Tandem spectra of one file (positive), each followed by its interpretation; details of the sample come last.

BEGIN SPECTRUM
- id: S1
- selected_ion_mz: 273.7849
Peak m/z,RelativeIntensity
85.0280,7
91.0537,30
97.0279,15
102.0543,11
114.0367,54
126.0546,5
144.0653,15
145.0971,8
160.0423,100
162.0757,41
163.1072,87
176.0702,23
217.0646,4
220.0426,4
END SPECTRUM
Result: No confident formula. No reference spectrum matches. tR 1.3 min.

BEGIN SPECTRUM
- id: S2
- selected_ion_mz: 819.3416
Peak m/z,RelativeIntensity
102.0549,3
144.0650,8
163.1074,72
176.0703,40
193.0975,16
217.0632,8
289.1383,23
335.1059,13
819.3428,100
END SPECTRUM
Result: Small ions: 163.1074 C6H15N2O3+, 144.0650 C6H10NO3+. No confident formula. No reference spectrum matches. tR 1.1 min.

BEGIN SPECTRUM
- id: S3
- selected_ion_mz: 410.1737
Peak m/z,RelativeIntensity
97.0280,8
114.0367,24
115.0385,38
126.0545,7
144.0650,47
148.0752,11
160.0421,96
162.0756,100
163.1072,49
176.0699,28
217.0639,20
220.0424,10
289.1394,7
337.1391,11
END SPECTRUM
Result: Probably not a sample metabolite as such: magnesium adduct ion, MgC17H31O8Na+. tR 1.3 min.

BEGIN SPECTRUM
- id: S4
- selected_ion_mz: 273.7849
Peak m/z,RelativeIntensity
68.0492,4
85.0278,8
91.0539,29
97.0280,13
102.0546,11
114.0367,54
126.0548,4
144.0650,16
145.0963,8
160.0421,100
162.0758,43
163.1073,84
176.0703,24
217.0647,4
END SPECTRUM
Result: No confident formula. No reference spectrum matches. tR 1.3 min.

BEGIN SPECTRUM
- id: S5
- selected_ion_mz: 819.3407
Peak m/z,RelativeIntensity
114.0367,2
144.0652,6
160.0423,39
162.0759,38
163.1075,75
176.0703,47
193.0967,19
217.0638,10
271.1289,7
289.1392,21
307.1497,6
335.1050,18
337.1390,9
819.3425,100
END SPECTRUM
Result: Small ions: 163.1075 C6H15N2O3+, 162.0759 C6H12NO4+, 144.0652 C6H10NO3+. No confident formula. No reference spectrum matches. tR 1.4 min.

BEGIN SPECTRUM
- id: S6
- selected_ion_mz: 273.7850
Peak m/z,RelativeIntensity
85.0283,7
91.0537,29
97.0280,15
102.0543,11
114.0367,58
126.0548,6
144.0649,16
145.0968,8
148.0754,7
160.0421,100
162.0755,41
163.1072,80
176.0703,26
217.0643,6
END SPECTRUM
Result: No confident formula. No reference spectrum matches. tR 1.3 min.

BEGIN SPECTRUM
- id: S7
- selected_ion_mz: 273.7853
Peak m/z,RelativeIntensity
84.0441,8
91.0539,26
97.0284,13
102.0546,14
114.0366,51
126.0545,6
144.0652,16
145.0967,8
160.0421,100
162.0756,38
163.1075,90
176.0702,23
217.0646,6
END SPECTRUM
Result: No confident formula. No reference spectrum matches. tR 1.1 min.

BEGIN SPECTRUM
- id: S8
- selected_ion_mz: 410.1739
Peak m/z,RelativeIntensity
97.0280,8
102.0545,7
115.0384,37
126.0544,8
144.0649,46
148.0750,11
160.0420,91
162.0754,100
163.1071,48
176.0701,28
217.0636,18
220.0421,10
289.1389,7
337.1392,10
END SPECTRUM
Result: Probably not a sample metabolite as such: magnesium adduct ion, MgC17H31O8Na+. tR 1.3 min.

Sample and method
Species: Mus musculus
Acquired on: impact II
Preparation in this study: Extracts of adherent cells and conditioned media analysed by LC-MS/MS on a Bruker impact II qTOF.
Treatment: unexposed control
Time: 3 h post exposure
Material: cells
Strain: LA-4
Title: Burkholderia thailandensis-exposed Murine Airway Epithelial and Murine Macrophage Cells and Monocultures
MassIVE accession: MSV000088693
